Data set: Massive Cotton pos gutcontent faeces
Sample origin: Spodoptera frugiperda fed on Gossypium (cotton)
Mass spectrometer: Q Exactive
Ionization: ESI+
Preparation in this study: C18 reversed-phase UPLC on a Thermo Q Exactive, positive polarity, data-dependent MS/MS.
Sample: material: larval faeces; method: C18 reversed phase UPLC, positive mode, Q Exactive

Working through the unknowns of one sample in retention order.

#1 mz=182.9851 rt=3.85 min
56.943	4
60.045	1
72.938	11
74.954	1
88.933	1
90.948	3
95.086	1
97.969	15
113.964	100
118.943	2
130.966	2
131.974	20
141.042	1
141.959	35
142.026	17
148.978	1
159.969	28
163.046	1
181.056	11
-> Reads as inorganic or metal-containing ion. (p = 0.80)

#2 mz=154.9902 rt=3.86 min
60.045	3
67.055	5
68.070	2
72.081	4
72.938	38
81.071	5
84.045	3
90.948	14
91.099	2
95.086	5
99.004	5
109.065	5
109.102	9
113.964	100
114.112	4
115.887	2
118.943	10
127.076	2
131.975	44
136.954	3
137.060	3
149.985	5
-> Reads as inorganic or metal-containing ion. (p = 0.80)

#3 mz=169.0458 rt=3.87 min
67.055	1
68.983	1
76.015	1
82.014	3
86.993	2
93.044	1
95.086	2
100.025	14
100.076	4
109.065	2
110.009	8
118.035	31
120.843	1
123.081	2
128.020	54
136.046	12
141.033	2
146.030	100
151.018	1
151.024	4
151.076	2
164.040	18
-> Reads as magnesium adduct ion (MgC5H9N2O3+). (p = 0.85)

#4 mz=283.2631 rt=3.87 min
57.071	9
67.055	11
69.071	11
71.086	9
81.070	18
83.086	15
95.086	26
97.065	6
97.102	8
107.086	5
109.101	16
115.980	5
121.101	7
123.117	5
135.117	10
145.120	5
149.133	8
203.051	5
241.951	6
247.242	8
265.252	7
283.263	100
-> Precursor loses 2 H2O to 247.242. C18H35O2+; most likely C18H34O2 as [M+H]+. No structure assigned. (p = 0.78)

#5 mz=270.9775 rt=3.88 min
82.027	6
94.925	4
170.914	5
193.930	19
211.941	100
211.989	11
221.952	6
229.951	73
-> Reads as inorganic or metal-containing ion. (p = 0.80)

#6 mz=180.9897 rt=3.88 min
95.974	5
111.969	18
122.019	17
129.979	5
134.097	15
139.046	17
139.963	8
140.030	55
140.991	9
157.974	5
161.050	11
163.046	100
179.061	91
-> Reads as inorganic or metal-containing ion. A better scan would help confirm this. (p = 0.78)

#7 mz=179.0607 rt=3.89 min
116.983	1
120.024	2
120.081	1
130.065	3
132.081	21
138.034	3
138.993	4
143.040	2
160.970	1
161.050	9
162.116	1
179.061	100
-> Precursor loses H2O to 161.050, 2 H2O to 143.040. No confident formula. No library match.

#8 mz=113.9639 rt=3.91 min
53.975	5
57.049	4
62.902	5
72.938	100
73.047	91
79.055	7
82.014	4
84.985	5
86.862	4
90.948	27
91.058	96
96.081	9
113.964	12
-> Reads as iron adduct ion (FeC2H4NO+). A better scan would help confirm this. (p = 0.95)

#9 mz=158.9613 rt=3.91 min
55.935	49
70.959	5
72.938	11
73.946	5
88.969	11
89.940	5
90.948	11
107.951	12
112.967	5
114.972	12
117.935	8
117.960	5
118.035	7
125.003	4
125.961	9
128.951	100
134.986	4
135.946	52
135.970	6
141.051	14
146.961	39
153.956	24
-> Reads as inorganic or metal-containing ion. (p = 0.80)

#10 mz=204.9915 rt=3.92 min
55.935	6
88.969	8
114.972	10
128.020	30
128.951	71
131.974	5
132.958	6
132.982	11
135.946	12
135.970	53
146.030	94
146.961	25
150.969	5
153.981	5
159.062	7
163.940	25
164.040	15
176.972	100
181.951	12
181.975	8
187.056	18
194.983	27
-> Reads as inorganic or metal-containing ion. (p = 0.80)

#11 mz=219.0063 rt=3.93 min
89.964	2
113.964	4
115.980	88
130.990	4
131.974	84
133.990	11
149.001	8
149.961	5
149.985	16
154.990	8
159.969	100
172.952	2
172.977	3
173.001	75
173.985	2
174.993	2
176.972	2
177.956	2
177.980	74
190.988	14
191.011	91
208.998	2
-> Reads as inorganic or metal-containing ion. (p = 0.80)

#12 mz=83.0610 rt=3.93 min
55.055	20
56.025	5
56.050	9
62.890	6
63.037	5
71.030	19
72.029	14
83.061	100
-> Precursor loses HCN to 56.050. Fragments with one fitting formula: 56.050 C3H6N+, 55.055 C4H7+. No confident formula. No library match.

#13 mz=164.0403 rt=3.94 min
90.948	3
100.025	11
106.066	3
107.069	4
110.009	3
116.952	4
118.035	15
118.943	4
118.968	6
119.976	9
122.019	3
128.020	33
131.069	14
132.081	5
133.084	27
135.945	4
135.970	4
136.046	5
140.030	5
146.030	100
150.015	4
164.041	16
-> Precursor loses H2O to 146.030, 2 H2O to 128.020, CH2O2 to 118.035, CH2O2 + H2O to 100.025. No confident formula. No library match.

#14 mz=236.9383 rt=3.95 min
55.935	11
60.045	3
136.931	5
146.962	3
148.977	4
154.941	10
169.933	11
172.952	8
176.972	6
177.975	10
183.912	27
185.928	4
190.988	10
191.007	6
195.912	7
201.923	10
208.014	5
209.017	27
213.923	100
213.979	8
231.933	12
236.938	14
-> Reads as inorganic or metal-containing ion. (p = 0.80)

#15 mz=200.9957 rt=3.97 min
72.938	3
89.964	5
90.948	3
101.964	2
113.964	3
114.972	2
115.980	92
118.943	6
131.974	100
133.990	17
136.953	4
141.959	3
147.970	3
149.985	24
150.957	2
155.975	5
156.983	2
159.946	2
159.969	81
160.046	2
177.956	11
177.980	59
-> Reads as inorganic or metal-containing ion. (p = 0.80)

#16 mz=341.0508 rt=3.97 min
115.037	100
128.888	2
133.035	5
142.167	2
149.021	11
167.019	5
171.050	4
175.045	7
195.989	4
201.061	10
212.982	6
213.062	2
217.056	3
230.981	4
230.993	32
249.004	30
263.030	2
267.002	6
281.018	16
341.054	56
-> [M+Na]+ of C9H18O10S; a weak lead is O=S(=O)(O)CC1OC(OCC(O)CO)C(O)C(O)C1O or something close to it. Class: Glycerolipids. (p = 0.69).
Possible structures for C9H18O10S [M+Na]+ (probability): 69% O=S(=O)(O)CC1OC(OCC(O)CO)C(O)C(O)C1O; 13% O=S(=O)(O)CC1OC(OC(CO)CO)C(O)C(O)C1O; 18% something else

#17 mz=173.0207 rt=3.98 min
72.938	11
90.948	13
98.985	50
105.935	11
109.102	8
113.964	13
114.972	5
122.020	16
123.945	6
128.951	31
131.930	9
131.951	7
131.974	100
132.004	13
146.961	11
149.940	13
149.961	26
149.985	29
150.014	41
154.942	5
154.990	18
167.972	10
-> C3H10O6P+; most likely C3H9O6P as [M+H]+. No structure assigned. Some main peaks are unassigned, so the spectrum may be mixed.

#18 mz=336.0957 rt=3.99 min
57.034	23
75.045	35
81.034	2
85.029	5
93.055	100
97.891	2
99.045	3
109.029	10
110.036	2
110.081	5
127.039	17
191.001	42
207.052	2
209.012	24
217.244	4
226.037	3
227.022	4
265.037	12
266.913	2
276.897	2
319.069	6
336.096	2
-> [M+NH4]+ of C9H18O10S; a weak lead is O=S(=O)(O)CC1OC(OCC(O)CO)C(O)C(O)C1O or something close to it. Class: Glycerolipids. (p = 0.68).
Possible structures for C9H18O10S [M+NH4]+ (probability): 68% O=S(=O)(O)CC1OC(OCC(O)CO)C(O)C(O)C1O; 9% O=S(=O)(O)CC1OC(OC(CO)CO)C(O)C(O)C1O; 23% something else

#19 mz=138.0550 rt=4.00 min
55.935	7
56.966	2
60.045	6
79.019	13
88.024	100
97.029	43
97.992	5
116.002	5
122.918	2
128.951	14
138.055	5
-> The ion is C7H8NO2+. Possibly formed in the source. Some main peaks are unassigned, so the spectrum may be mixed.

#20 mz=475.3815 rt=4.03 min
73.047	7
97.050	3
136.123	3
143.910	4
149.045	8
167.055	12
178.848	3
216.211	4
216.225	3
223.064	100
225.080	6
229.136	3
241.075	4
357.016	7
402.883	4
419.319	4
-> Reads as siloxane background ion. (p = 0.95)

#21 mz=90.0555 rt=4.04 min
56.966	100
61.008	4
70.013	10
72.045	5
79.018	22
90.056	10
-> Ion formula probably C3H8NO2+. Some main peaks are unassigned, so the spectrum may be mixed.

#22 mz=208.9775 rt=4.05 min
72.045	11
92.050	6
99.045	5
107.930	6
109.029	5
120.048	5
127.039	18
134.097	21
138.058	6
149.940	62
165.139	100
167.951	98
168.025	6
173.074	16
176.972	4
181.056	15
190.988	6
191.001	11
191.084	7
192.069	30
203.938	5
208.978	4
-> No confident formula. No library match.
